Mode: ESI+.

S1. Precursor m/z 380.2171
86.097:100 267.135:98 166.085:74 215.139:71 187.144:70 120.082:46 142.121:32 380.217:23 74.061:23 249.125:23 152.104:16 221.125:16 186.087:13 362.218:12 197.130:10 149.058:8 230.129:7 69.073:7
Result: [M+H]+ of C19H29N3O5; a weak lead is Ile-Thr-Phe, CCC(C)C(N)C(=O)NC(C(=O)NC(Cc1ccccc1)C(=O)O)C(C)O or something close to it. It comes off at 686 s.
Ranked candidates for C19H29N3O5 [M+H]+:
  Ile-Thr-Phe, CCC(C)C(N)C(=O)NC(C(=O)NC(Cc1ccccc1)C(=O)O)C(C)O: 55%
  Leu-Thr-Phe, CC(C)CC(N)C(=O)NC(C(=O)NC(Cc1ccccc1)C(=O)O)C(C)O: 8%
  none of these: 37%
Peak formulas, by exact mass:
  86.097 C5H12N+
  120.082 C8H10N+
  152.104 C4H14N3O3+
  166.085 C9H12NO2+
  186.087 C7H12N3O3+ (C12H18O2 lost)
  187.144 C9H19N2O2+ (C10H11NO3 lost)
  197.130 C10H17N2O2+ (C9H13NO3 lost)
  215.139 C10H19N2O3+ (C9H11NO2 lost)
  230.129 C13H16N3O+ (C6H14O4 lost)
  249.125 C13H17N2O3+ (C6H13NO2 lost)
  267.135 C13H19N2O4+ (C6H11NO lost)
  380.217 C19H30N3O5+ precursor

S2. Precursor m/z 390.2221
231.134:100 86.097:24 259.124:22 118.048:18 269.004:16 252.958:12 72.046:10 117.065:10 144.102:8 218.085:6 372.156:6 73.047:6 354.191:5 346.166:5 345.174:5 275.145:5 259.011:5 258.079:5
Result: Fragments with one fitting formula: 117.065 C4H9N2O2+, 86.097 C5H12N+, 72.046 C3H6NO+. Often a marker: 86.097 (leucine or isoleucine immonium); isomers are possible. It comes off at 686 s.

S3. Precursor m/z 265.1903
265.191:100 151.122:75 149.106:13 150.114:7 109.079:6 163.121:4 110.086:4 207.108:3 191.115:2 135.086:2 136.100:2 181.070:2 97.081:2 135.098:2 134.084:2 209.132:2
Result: Tentative formulas, best first: C15H25N2O2+, score 0.31. It comes off at 687 s.

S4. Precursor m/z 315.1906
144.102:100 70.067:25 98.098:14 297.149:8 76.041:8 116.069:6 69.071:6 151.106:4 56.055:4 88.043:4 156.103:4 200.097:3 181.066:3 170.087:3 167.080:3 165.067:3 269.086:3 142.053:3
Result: Likely formula C15H26N2O5 ([M+H]+, ion C15H27N2O5+). Likely class: Carboxylic acids and derivatives. It comes off at 687 s.
Peak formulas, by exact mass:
  98.098 C6H12N+
  116.069 C5H10NO2+ (C10H17NO3 lost)
  144.102 C7H14NO2+ (C8H13NO3 lost)

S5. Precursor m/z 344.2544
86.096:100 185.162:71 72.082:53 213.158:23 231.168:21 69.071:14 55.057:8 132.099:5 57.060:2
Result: Fragments with one fitting formula: 86.096 C5H12N+, 72.082 C4H10N+, 69.071 C5H9+. Often a marker: 86.096 (leucine or isoleucine immonium); isomers are possible. It comes off at 688 s.

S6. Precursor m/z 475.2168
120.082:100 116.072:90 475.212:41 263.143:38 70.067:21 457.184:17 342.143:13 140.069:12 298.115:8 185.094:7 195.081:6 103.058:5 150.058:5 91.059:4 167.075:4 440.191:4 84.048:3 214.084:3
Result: Likely formula C23H30N4O7 ([M+H]+, ion C23H31N4O7+). It comes off at 688 s.
Ranked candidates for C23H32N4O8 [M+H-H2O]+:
  CC(O)C(NC(=O)C(N)CCC(=O)O)C(=O)NC(Cc1ccccc1)C(=O)N1CCCC1C(=O)O (in silico): 13%
  none of these: 87%
Peak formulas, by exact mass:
  120.082 C8H10N+
  195.081 C14H11O+
  263.143 C19H19O+
  342.143 C18H20N3O4+ (C5H11NO3 lost)

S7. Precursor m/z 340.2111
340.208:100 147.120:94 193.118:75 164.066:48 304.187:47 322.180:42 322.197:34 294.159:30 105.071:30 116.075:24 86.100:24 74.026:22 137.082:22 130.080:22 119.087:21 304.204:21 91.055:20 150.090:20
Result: Fragments with one fitting formula: 105.071 C8H9+, 91.055 C7H7+. Often a marker: 91.055 (benzyl or tropylium); isomers are possible. It comes off at 689 s.

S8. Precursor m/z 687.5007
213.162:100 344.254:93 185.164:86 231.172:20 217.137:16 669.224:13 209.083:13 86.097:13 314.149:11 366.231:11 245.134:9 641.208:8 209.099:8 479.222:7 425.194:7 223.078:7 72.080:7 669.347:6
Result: Ion formula C34H67N6O8+; adduct and structure open. Likely class: Polypeptides. It comes off at 689 s.
Peak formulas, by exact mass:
  72.080 C4H10N+
  86.097 C5H12N+
  231.172 C11H23N2O3+
  344.254 C17H34N3O4+

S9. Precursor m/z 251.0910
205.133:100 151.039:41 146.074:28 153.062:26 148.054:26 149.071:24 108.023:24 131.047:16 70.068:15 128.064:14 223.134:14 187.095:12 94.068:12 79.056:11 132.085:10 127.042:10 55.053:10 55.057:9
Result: Tentative composition C13H15O5+. Some main peaks are unassigned, so the spectrum may be mixed. It comes off at 691 s.

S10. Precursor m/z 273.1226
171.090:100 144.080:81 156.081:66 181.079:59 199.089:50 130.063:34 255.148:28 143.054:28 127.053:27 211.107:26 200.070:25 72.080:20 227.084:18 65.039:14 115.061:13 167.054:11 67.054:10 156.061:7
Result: Likely formula C15H16N2O3 ([M+H]+, ion C15H17N2O3+). It comes off at 691 s.
Ranked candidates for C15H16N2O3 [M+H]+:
  COC(=O)C1Cc2c([nH]c3ccccc23)CN1C(C)=O: 11%
  ethyl 2-[3-(4-methylphenyl)-6-oxopyridazin-1-yl]acetate, CCOC(=O)Cn1nc(-c2ccc(C)cc2)ccc1=O: 4%
  none of these: 85%
Peak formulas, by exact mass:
  65.039 C5H5+
  67.054 C5H7+
  72.080 C4H10N+
  144.080 C10H10N+ (C5H7NO3 lost)
  156.081 C11H10N+ (C4H7NO3 lost)
  200.070 C12H10NO2+ (C3H7NO lost)

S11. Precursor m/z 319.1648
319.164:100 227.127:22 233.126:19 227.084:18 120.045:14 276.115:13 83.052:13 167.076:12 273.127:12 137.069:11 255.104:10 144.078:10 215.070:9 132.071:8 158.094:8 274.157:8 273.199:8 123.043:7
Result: Tentative composition C17H23N2O4+. This scan alone may not settle the call. It comes off at 691 s.

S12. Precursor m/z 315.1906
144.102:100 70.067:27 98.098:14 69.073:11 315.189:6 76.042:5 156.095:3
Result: Likely formula C15H26N2O5 ([M+H]+, ion C15H27N2O5+). It comes off at 692 s.
Peak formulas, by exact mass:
  144.102 C7H14NO2+ (C8H13NO3 lost)
  315.189 C15H27N2O5+ precursor

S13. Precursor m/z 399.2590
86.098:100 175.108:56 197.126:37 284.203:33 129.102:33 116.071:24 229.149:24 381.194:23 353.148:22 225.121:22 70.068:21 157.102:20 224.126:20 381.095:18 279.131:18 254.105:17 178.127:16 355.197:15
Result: Tentative composition C19H35N4O5+. It comes off at 692 s.

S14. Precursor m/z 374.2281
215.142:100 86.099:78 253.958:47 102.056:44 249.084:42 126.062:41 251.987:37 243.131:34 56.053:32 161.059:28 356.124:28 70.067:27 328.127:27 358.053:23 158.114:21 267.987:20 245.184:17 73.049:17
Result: Tentative composition C17H32N3O6+. Some main peaks are unassigned, so the spectrum may be mixed. It comes off at 693 s.

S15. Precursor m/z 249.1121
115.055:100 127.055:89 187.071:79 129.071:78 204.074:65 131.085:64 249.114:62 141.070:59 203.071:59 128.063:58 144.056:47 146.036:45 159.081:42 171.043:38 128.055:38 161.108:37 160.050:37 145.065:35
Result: Likely formula C14H16O4 ([M+H]+, ion C14H17O4+). It comes off at 695 s.
Peak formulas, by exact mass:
  115.055 C9H7+ (C5H10O4 lost)
  127.055 C10H7+ (C4H10O4 lost)
  129.071 C10H9+ (C4H8O4 lost)
  131.085 C10H11+ (C4H6O4 lost)
  141.070 C11H9+ (C3H8O4 lost)
  145.065 C10H9O+ (C4H8O3 lost)
  159.081 C11H11O+ (C3H6O3 lost)
  203.071 C12H11O3+ (C2H6O lost)
  249.114 C14H17O4+ precursor

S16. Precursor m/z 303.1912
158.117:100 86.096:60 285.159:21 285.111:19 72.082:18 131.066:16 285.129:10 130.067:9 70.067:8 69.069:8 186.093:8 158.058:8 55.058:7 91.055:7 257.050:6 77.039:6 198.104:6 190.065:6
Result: Tentative composition C14H27N2O5+. It comes off at 696 s.
Peak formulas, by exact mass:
  69.069 C5H9+
  72.082 C4H10N+
  77.039 C6H5+
  86.096 C5H12N+
  91.055 C7H7+
  158.117 C8H16NO2+ (C6H11NO3 lost)
  186.093 C12H12NO+ (C2H15NO4 lost)

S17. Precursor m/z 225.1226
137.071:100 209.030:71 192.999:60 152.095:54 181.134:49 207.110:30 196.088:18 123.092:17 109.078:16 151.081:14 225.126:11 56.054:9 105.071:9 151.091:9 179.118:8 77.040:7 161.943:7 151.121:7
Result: Likely formula C11H16N2O3 ([M+H]+, ion C11H17N2O3+). It comes off at 696 s.
Peak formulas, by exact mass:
  123.092 C7H11N2+ (C4H6O3 lost)
  137.071 C7H9N2O+ (C4H8O2 lost)
  179.118 C10H15N2O+ (CH2O2 lost)
  181.134 C10H17N2O+ (CO2 lost)
  225.126 C11H17N2O3+ precursor

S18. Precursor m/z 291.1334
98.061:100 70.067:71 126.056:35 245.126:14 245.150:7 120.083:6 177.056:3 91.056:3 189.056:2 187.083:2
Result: Tentative composition C13H20N2NaO4+. Another ion of the same compound would help confirm this. It comes off at 697 s.
Peak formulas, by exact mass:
  98.061 C5H8NO+ (C8H12NNaO3 lost)
  126.056 C6H8NO2+ (C7H12NNaO2 lost)
  245.126 C12H18N2NaO2+ (CH2O2 lost)

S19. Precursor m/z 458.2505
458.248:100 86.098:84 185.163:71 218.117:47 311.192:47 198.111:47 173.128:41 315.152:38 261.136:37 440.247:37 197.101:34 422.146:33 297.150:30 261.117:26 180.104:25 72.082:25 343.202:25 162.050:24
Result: Fragments with one fitting formula: 72.082 C4H10N+. It comes off at 702 s.

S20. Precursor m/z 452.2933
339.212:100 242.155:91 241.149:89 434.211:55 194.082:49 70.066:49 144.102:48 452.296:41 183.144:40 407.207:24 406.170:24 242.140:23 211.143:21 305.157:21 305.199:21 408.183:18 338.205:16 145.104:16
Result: Likely formula C23H38N4O5 ([M+H]+, ion C23H39N4O5+). What was isolated is the M+1 isotope of that ion. It comes off at 703 s.

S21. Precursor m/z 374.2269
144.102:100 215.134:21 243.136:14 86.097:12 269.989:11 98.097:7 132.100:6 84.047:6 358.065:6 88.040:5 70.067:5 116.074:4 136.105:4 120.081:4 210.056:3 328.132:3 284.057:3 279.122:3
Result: Fragments with one fitting formula: 98.097 C6H12N+, 88.040 C3H6NO2+, 86.097 C5H12N+. It comes off at 704 s.

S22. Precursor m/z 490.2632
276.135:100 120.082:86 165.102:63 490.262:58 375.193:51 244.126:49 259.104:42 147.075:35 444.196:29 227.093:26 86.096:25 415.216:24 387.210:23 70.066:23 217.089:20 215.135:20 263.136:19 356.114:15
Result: Fragments with one fitting formula: 147.075 C5H11N2O3+, 120.082 C8H10N+, 86.096 C5H12N+, 70.066 C4H8N+. Often a marker: 120.082 (phenylalanine immonium), 86.096 (leucine or isoleucine immonium), 70.066 (proline immonium); isomers are possible. It comes off at 706 s.

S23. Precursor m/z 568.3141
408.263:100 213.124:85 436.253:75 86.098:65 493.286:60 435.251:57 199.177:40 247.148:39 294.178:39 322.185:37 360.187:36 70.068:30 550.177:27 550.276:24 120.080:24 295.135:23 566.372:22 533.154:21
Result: Tentative composition C26H43N6O8+. What was isolated is the M+1 isotope of that ion. It comes off at 706 s.

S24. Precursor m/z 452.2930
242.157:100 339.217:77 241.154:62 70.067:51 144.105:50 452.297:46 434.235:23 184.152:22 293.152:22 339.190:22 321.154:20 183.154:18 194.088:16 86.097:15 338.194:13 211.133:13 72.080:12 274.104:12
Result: Tentative composition C23H39N4O5+. What was isolated is the M+1 isotope of that ion. It comes off at 707 s.

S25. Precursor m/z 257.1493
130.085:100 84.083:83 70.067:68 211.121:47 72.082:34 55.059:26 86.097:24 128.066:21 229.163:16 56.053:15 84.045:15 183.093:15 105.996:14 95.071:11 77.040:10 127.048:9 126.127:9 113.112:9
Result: Fragments with one fitting formula: 126.127 C8H16N+, 86.097 C5H12N+, 84.045 C4H6NO+, 77.040 C6H5+. Often a marker: 86.097 (leucine or isoleucine immonium); isomers are possible. It comes off at 708 s.

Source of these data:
Source given for the study: vinegar
Acquired on: Agilent 5977B,  TripleTOF5600
Sample metadata: material: commercial vinegar
Project: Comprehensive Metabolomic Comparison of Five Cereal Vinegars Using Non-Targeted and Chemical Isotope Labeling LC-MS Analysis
Keywords: GC-MS, LC-MS
